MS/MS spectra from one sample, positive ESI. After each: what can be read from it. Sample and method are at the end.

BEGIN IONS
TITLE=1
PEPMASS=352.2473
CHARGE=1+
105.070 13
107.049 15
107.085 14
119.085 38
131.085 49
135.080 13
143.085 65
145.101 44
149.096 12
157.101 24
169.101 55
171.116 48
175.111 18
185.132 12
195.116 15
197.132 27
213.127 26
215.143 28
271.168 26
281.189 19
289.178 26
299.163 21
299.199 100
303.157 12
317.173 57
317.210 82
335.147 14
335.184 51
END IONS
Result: Mass differences fit H2O + NH3 to 317.210. Fragments with one fitting formula: 149.096 C10H13O+, 143.085 C11H11+, 135.080 C9H11O+, 131.085 C10H11+, 119.085 C9H11+, 107.085 C8H11+, 107.049 C7H7O+, 105.070 C8H9+. Tentative formulas, best first: C20H34NO4+, score 0.48. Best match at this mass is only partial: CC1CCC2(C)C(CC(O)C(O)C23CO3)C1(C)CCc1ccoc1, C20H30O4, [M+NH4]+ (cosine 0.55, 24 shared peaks). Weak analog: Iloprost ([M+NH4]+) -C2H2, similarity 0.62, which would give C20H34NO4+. Retention 8.1 min.

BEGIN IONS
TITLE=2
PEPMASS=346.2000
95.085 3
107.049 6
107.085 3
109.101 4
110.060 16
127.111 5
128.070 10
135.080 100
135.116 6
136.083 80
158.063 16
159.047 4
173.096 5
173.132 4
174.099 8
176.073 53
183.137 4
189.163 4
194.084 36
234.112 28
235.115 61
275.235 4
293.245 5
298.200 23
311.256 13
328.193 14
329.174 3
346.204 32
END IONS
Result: The ion is C20H28NO4+. This ion alone may not settle the call. Much of the strong signal is not assigned to this ion. Retention 8.1 min.

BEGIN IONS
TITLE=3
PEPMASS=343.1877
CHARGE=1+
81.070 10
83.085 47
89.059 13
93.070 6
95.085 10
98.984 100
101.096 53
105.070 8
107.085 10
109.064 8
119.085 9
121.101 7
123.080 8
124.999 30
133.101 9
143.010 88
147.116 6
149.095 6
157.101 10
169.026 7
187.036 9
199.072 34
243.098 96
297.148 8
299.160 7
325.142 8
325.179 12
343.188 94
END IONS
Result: Tentatively bis(2-butoxyethyl) 2-hydroxyethyl phosphate, CCCCOCCOP(=O)(OCCO)OCCOCCCC (C14H31O7P, [M+H]+). Retention 8.1 min.
Fragment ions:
81.070: C6H9+
83.085: C6H11+
89.059: C4H9O2+
93.070: C7H9+
95.085: C7H11+
98.984: H4O4P+
101.096: C6H13O+
105.070: C8H9+
107.085: C8H11+
109.064: C7H9O+
119.085: C9H11+
123.080: C8H11O+
124.999: C2H6O4P+
143.010: C2H8O5P+
147.116: C11H15+
149.095: C10H13O+
157.101: C12H13+
169.026: C4H10O5P+
187.036: C4H12O6P+
199.072: C6H16O5P+
243.098: C8H20O6P+
299.160: C12H28O6P+
343.188: precursor
Possible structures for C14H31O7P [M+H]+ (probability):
bis(2-butoxyethyl) 2-hydroxyethyl phosphate, CCCCOCCOP(=O)(OCCO)OCCOCCCC: 60%
CCCCOCCOCCOP(=O)(O)OCCOCCCC (in silico): 5%
none of these: 35%

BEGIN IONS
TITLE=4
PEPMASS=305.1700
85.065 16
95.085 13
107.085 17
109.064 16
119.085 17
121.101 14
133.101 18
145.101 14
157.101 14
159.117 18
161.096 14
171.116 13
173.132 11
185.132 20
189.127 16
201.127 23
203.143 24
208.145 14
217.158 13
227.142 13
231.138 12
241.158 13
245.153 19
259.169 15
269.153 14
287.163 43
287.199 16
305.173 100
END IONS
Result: Fragments with one fitting formula: 119.085 C9H11+, 109.064 C7H9O+, 107.085 C8H11+, 95.085 C7H11+, 85.065 C5H9O+. Retention 8.1 min.

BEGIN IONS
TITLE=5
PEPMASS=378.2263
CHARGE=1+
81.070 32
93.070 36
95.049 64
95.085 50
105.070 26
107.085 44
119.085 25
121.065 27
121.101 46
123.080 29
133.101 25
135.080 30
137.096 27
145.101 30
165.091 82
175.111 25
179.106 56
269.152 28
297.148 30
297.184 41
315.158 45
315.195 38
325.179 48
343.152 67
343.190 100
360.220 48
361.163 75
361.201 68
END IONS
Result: Mass differences fit H2O + NH3 to 343.190. Fragments with one fitting formula: 137.096 C9H13O+, 135.080 C9H11O+, 123.080 C8H11O+, 121.065 C8H9O+, 119.085 C9H11+, 107.085 C8H11+, 105.070 C8H9+, 95.085 C7H11+, 95.049 C6H7O+, 93.070 C7H9+, 81.070 C6H9+. Retention 8.2 min.

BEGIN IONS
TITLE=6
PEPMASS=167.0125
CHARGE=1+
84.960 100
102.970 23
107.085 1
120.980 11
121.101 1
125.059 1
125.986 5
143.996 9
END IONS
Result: Likely inorganic or metal-containing ion. Retention 8.2 min.

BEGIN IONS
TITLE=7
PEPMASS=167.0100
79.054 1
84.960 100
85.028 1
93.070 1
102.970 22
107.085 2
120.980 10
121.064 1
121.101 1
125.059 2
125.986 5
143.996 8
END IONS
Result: Reads as calcium adduct ion (CaC3H8N2O2Na+). Retention 8.3 min.

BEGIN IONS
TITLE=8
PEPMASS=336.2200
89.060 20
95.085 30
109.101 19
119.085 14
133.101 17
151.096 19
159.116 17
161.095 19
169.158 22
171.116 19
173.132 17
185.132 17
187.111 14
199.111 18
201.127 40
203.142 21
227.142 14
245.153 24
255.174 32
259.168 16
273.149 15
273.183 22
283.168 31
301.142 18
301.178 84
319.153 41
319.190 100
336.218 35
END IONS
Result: Reads as calcium adduct ion (CaC18H34NO2+). Retention 8.3 min.
